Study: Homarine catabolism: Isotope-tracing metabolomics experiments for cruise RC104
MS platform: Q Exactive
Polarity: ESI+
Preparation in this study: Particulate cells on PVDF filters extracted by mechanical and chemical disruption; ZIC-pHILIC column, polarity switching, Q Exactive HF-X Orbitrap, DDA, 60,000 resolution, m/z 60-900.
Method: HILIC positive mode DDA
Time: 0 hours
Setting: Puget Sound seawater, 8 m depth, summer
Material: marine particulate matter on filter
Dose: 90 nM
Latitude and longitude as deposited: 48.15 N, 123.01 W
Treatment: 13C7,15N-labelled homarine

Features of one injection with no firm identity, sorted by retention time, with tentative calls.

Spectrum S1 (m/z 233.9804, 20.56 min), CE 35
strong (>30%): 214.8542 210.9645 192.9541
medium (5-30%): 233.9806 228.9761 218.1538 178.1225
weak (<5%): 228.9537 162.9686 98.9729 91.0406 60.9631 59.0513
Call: Likely inorganic or metal-containing ion. The spectrum may be mixed.

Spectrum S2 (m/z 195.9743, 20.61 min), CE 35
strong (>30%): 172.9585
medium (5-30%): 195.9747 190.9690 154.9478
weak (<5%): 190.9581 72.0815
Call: Likely inorganic or metal-containing ion.

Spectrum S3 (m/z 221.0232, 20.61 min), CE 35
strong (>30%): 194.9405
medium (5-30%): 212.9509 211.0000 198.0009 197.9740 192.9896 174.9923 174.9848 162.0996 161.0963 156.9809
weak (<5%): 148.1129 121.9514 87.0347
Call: Likely inorganic or metal-containing ion.

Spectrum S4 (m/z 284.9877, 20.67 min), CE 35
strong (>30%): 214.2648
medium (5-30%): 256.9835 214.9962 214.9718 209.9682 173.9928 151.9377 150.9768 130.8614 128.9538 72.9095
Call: Likely inorganic or metal-containing ion. This scan alone may not settle the call.

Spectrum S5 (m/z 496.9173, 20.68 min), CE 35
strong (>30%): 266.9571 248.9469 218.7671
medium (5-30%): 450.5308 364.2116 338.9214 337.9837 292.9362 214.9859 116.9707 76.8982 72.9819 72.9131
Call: Likely inorganic or metal-containing ion.

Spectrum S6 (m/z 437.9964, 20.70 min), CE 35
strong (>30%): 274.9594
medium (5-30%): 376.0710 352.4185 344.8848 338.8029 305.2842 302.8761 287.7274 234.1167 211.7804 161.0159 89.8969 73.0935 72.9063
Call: Likely inorganic or metal-containing ion.

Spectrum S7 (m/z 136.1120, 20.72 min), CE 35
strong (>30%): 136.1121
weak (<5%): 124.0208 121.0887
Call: The ion is C9H14N+. This scan alone may not settle the call.
Peaks:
136.1121: C9H14N+ precursor
121.0887: C8H11N+•

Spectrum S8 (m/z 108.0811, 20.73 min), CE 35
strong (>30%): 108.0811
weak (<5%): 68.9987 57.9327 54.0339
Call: Tentative composition C7H10N+. Possibly formed in the source.

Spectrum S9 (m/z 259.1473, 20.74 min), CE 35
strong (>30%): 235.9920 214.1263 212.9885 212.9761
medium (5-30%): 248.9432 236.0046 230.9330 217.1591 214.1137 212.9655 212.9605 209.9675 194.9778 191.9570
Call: Likely inorganic or metal-containing ion. This scan alone may not settle the call.

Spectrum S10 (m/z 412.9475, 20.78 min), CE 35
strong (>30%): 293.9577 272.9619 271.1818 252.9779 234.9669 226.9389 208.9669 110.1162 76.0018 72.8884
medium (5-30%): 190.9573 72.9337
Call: Likely inorganic or metal-containing ion.

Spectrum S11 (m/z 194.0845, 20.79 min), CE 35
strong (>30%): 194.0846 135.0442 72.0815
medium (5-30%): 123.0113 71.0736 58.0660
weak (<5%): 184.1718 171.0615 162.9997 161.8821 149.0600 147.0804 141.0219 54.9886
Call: Tentative composition C7H16NO3S+.
Peaks:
194.0846: C7H16NO3S+ precursor
123.0113: C3H7O3S+
72.0815: C4H10N+
58.0660: C3H8N+

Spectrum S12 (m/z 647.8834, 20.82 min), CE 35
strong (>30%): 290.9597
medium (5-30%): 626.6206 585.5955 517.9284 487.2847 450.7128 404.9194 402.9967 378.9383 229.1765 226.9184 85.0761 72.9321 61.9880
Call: Likely inorganic or metal-containing ion.

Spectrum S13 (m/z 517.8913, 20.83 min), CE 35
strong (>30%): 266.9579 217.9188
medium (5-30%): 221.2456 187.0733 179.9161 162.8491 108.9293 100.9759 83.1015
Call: Likely inorganic or metal-containing ion.

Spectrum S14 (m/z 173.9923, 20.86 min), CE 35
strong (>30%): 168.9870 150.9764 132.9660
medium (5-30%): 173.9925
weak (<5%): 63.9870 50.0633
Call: Likely inorganic or metal-containing ion.

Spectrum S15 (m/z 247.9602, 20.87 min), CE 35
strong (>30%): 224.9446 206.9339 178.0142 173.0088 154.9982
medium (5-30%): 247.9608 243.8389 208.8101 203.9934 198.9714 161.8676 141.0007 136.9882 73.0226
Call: Likely inorganic or metal-containing ion. This scan alone may not settle the call.

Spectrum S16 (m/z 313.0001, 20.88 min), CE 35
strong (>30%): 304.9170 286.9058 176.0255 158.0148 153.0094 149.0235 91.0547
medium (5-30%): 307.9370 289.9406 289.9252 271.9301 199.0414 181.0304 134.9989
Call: By mass alone: 149.0235 C8H5O3+, 91.0547 C7H7+. Commonly read as 149.0235 (phthalate), 91.0547 (benzyl or tropylium), though other structures fit.

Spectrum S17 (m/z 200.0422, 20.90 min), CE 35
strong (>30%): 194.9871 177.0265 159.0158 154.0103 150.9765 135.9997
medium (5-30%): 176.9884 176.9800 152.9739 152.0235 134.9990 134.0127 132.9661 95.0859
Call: Unassigned. The spectrum may be mixed.

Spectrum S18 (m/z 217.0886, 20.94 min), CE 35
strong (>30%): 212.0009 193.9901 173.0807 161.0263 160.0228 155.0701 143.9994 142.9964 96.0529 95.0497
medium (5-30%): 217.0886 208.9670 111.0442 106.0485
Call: Mass differences fit C4H8 to 161.0263. By mass alone: 111.0442 C6H7O2+, 95.0497 C6H7O+.

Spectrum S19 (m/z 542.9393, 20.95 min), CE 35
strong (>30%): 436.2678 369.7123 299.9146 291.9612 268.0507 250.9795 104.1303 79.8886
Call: Likely inorganic or metal-containing ion.

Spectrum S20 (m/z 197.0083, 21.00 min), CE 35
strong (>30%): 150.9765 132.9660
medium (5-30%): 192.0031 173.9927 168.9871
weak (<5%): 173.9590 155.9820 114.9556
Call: Likely inorganic or metal-containing ion.

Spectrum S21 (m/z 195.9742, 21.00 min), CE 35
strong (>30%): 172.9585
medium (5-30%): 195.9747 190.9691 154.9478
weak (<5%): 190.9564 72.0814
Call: Likely inorganic or metal-containing ion.

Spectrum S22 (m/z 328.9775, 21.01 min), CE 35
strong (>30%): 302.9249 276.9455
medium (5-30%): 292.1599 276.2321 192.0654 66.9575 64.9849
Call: Likely inorganic or metal-containing ion.

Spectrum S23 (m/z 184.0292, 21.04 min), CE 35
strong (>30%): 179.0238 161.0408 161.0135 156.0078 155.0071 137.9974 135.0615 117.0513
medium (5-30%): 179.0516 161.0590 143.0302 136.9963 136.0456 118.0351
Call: Reads as iron adduct ion (FeC6H12N2O+). The spectrum may be mixed.

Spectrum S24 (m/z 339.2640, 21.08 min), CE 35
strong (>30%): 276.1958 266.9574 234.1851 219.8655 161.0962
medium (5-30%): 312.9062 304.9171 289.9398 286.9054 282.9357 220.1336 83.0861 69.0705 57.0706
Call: By mass alone: 161.0962 C11H13O+, 83.0861 C6H11+, 69.0705 C5H9+.

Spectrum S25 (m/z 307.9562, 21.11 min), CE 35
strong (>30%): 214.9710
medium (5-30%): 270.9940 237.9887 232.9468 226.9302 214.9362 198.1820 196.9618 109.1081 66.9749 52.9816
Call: Likely inorganic or metal-containing ion.

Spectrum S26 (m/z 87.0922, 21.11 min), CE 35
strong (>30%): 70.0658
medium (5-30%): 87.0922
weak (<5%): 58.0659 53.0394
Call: Likely formula C4H10N2 ([M+H]+, ion C4H11N2+).
Peaks:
87.0922: C4H11N2+ precursor
70.0658: C4H8N+
Chance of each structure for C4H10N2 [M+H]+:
0.11 2-methylprop-1-ene-1,1-diamine, CC(C)=C(N)N
0.04 1-imino-2-methylpropan-2-amine, CC(C)(N)C=N
0.04 but-3-ene-1,1-diamine, C=CCC(N)N
0.04 2-(methylideneamino)propan-2-amine, C=NC(C)(C)N
0.03 pyrrolidin-3-amine, NC1CCNC1
0.74 other

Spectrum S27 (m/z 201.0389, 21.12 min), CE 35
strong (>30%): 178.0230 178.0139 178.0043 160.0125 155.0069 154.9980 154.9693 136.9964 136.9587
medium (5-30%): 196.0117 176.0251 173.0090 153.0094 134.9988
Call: Mass differences fit C2H4 to 173.0090, C2H6O to 154.9980. By mass alone: 173.0090 C6H5O6+.

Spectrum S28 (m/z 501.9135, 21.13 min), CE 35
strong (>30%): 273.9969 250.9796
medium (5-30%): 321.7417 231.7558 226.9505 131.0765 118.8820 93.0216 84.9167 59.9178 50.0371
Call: Likely inorganic or metal-containing ion.

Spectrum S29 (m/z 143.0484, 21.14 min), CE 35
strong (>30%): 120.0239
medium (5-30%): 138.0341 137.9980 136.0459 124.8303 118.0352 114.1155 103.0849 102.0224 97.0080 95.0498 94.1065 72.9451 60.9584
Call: Mass differences fit C2H6O to 97.0080. By mass alone: 95.0498 C6H7O+.
